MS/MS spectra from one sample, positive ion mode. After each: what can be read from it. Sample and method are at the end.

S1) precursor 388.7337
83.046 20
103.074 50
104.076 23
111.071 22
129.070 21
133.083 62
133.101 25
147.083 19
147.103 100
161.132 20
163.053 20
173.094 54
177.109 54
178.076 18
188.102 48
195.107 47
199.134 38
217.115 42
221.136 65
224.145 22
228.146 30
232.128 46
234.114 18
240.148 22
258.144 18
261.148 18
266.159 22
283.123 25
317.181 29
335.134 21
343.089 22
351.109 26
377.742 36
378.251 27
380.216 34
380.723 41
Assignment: Low-mass fragments fit 161.132 C12H17+, 133.101 C10H13+, 129.070 C10H9+. Observed at 3.2 min.

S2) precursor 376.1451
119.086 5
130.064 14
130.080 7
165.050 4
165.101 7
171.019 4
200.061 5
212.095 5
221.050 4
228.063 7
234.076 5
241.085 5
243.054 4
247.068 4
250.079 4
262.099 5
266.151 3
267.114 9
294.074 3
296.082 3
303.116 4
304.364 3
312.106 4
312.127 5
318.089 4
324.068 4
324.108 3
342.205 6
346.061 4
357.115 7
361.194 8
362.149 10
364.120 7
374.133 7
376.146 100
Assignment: Mass differences fit CH2O2 + H2O to 312.127. Low-mass fragments fit 119.086 C9H11+. Observed at 3.9 min.

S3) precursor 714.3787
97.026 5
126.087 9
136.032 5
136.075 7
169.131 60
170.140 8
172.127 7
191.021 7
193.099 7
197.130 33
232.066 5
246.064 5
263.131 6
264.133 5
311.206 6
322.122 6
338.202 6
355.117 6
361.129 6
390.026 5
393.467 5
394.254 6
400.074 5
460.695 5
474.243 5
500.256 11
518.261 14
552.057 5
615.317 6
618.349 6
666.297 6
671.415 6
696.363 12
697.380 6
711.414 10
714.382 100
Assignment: Ion C35H52N7O9+, likely [M+H]+ of C35H51N7O9; structure open. Likely class: Carboxylic acids and derivatives. This scan alone may not settle the call. Observed at 3.6 min.
Chance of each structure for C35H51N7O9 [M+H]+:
  CC(C)C1NC(=O)C2CCCN2C(=O)C(C(C)C)NC(=O)C2CCCN2C(=O)C(C(C)O)NC(=O)CNC(=O)C(Cc2ccc(O)cc2)NC1=O (in silico), p=0.19
  something else, p=0.81
Peaks:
  714.382 = C35H52N7O9+ (precursor)
  696.363 = C35H50N7O8+
  618.349 = C31H48N5O8+
  615.317 = C30H43N6O8+
  400.074 = C18H14N3O8+
  338.202 = C12H28N5O6+
  264.133 = C13H18N3O3+
  246.064 = C15H8N3O+
  197.130 = C15H17+
  193.099 = C15H13+
  170.140 = C7H16N5+
  136.075 = C8H10NO+

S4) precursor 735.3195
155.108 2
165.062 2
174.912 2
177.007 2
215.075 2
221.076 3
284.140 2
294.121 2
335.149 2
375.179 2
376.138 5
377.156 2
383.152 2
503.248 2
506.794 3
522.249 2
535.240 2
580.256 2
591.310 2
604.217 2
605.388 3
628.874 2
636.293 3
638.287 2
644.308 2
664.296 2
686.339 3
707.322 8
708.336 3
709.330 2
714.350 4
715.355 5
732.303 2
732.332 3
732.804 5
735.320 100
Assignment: [M+Na]+ of C37H44N8O7; a weak lead is Citrusin II, CC1NC(=O)C2CCCN2C(=O)CNC(=O)CNC(=O)C(Cc2c[nH]c3ccccc23)NC(=O)C(Cc2ccccc2)NC(=O)C2CCCN2C1=O or something close to it. This scan alone may not settle the call. Observed at 3.9 min.
Peaks:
  735.320 = C37H44N8NaO7+ (precursor)
  707.322 = C36H44N8NaO6+

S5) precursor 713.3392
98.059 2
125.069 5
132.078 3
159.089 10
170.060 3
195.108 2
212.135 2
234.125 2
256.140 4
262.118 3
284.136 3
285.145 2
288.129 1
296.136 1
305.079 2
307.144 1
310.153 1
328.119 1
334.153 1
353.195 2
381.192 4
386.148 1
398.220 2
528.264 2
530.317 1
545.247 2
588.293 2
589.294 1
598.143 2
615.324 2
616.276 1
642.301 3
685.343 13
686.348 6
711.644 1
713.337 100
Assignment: Ion C37H45N8O7+, likely [M+H]+ of C37H44N8O7; structure open. Likely class: Carboxylic acids and derivatives. This scan alone may not settle the call. Observed at 3.9 min.
Chance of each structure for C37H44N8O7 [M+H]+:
  CC1NC(=O)CNC(=O)CNC(=O)C(Cc2ccccc2)NC(=O)C(Cc2c[nH]c3ccccc23)NC(=O)C2CCCN2C(=O)C2CCCN2C1=O (in silico), p=0.19
  something else, p=0.81
Peaks:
  713.337 = C37H45N8O7+ (precursor)
  685.343 = C36H45N8O6+
  642.301 = C34H40N7O6+
  616.276 = C33H38N5O7+
  334.153 = C20H20N3O2+
  310.153 = C18H20N3O2+
  288.129 = C10H18N5O5+
  262.118 = C13H16N3O3+
  212.135 = C5H18N5O4+
  170.060 = C11H8NO+
  98.059 = C5H8NO+

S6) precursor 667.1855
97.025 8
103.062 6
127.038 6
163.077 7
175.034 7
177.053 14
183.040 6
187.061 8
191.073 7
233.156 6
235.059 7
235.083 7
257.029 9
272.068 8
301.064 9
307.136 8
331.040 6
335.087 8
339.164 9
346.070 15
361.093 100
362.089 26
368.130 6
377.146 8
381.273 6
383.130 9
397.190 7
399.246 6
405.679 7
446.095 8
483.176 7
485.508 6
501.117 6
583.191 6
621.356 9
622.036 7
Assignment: Tentative composition C30H35O17+. Observed at 3.5 min.
Chance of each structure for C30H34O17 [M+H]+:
  Sudachiin C, COc1cc(-c2cc(=O)c3c(O)c(OC)c(OC4OC(COC(=O)CC(C)(O)COC=O)C(O)C(O)C4O)c(OC)c3o2)ccc1O, p=0.07
  COc1cc(-c2cc(=O)c3c(O)c(OC)c(OC(=O)CC(C)(O)CC(=O)O)c(OC)c3o2)ccc1OC1OC(CO)C(O)C(O)C1O, p=0.04
  Sudachiin B, COc1cc(-c2cc(=O)c3c(O)c(OC)c(O)c(OC)c3o2)ccc1OC1OC(COC(=O)CC(C)(O)COC=O)C(O)C(O)C1O, p=0.03
  something else, p=0.86
Peaks:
  383.130 = C18H23O9+
  377.146 = C16H25O10+
  339.164 = C14H27O9+
  307.136 = C13H23O8+
  257.029 = C10H9O8+
  235.059 = C12H11O5+
  187.061 = C8H11O5+
  177.053 = C10H9O3+
  127.038 = C6H7O3+

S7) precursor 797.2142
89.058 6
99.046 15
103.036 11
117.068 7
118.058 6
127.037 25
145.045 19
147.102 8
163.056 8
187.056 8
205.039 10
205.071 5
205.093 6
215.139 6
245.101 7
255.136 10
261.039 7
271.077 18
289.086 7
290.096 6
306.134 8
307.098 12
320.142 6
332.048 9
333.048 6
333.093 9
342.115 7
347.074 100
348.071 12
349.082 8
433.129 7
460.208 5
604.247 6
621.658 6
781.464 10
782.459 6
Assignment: Tentative composition C35H41O21+. Observed at 3.3 min.
Peaks:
  347.074 = C17H15O8+
  307.098 = C19H15O4+
  289.086 = C19H13O3+
  271.077 = C19H11O2+
  261.039 = C13H9O6+
  255.136 = C17H19O2+
  245.101 = C11H17O6+
  205.071 = C8H13O6+
  147.102 = C7H15O3+
  127.037 = C6H7O3+
  117.068 = C9H9+

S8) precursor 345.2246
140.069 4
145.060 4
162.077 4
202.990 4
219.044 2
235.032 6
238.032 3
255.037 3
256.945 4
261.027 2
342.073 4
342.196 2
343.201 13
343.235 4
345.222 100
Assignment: Ion formula C16H34NaO6+; adduct and structure open. Another ion of the same compound would help confirm this. Observed at 3.8 min.

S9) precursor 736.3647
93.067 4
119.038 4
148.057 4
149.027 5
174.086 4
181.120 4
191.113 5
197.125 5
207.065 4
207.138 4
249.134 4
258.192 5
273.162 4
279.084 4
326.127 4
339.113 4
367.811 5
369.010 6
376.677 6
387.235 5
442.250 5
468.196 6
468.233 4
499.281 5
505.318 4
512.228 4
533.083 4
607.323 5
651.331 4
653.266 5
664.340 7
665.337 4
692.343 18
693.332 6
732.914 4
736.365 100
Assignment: Ion C35H51N7NaO9+, likely [M+Na]+ of C35H51N7O9; structure open. Likely class: Carboxylic acids and derivatives. Another ion of the same compound would help confirm this. Observed at 3.6 min.
Peaks:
  736.365 = C35H51N7NaO9+ (precursor)
  207.138 = C13H19O2+
  174.086 = C6H12N3O3+

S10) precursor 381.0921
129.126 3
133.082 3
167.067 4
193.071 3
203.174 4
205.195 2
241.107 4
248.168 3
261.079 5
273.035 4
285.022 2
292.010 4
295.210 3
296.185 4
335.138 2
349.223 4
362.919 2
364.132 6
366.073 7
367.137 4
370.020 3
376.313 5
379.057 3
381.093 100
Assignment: Tentative composition C19H18NaO7+. This scan alone may not settle the call. Observed at 4.0 min.

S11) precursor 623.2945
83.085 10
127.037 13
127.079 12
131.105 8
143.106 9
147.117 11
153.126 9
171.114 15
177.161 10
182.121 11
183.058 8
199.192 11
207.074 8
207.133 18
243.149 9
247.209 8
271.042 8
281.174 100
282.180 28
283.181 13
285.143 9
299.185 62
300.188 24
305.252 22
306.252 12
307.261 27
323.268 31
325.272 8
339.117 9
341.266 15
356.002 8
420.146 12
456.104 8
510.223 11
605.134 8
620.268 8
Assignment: Mass differences fit C12H20O10 to 299.185. Low-mass fragments fit 147.117 C11H15+, 83.085 C6H11+. Observed at 3.6 min.

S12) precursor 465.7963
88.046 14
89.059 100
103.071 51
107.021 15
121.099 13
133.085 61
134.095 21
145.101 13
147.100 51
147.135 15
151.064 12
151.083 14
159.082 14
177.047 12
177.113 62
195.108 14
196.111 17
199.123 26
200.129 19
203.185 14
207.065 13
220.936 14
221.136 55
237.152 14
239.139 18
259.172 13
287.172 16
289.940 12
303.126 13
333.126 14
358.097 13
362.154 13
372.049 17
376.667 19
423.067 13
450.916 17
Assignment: Low-mass fragments fit 145.101 C11H13+, 89.059 C4H9O2+. Commonly read as 89.059 (polyethylene glycol unit), though other structures fit. Observed at 3.6 min.

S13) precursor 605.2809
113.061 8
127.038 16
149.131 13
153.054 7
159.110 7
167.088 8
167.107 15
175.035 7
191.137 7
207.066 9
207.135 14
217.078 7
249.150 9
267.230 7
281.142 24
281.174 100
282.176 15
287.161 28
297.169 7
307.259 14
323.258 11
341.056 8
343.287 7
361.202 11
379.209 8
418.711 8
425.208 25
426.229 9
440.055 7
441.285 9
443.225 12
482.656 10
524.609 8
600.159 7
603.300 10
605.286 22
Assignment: Mass differences fit C6H10O5 to 443.225, C12H20O10 to 281.174. Observed at 3.4 min.

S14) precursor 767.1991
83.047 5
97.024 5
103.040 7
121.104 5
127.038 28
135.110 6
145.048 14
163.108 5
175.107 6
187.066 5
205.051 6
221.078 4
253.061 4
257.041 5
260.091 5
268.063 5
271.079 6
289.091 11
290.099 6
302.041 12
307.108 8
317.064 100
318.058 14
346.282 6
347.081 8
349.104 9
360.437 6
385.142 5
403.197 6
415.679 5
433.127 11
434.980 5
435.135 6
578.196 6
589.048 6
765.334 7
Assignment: Ion C34H39O20+, likely [M+H]+ of C34H38O20; structure open. This scan alone may not settle the call. Observed at 3.3 min.
Chance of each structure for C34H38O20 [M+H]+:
  COc1cc(-c2oc3cc(O)cc(O)c3c(=O)c2OC2OC(COC(=O)CC(C)(O)CC(=O)O)C(O)C(O)C2OC2OC(C)C(=O)C(O)C2O)ccc1O (in silico), p=0.10
  something else, p=0.90
Peaks:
  435.135 = C14H27O15+
  433.127 = C25H21O7+
  403.197 = C19H31O9+
  385.142 = C25H21O4+
  349.104 = C21H17O5+
  347.081 = C10H19O13+
  317.064 = C16H13O7+
  307.108 = C23H15O+
  289.091 = C12H17O8+
  271.079 = C12H15O7+
  257.041 = C14H9O5+
  221.078 = C12H13O4+
  145.048 = C6H9O4+
  127.038 = C6H7O3+
  83.047 = C5H7O+

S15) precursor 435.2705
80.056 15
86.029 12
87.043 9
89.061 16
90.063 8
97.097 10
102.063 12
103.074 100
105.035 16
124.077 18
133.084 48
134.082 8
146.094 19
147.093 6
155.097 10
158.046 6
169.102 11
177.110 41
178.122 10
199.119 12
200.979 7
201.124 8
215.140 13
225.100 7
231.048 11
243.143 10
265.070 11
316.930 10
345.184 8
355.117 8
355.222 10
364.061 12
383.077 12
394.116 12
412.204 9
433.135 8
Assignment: Low-mass fragments fit 89.061 C4H9O2+, 87.043 C4H7O2+. Commonly read as 89.061 (polyethylene glycol unit), though other structures fit. Observed at 3.5 min.

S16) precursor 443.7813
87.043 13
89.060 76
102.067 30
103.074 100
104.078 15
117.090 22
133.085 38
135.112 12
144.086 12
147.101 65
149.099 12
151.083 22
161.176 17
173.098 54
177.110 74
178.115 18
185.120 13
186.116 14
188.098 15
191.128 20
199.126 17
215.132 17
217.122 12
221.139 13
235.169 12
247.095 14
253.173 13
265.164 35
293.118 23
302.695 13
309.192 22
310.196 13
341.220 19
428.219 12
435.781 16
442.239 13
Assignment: Low-mass fragments fit 161.176 C7H21N4+, 89.060 C4H9O2+, 87.043 C4H7O2+. Commonly read as 89.060 (polyethylene glycol unit), though other structures fit. Observed at 3.5 min.

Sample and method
Organism: Citrus sinensis
Mass spectrometer: maXis 4G
This injection: material: leaf; extract: ethanol (100%)
Title: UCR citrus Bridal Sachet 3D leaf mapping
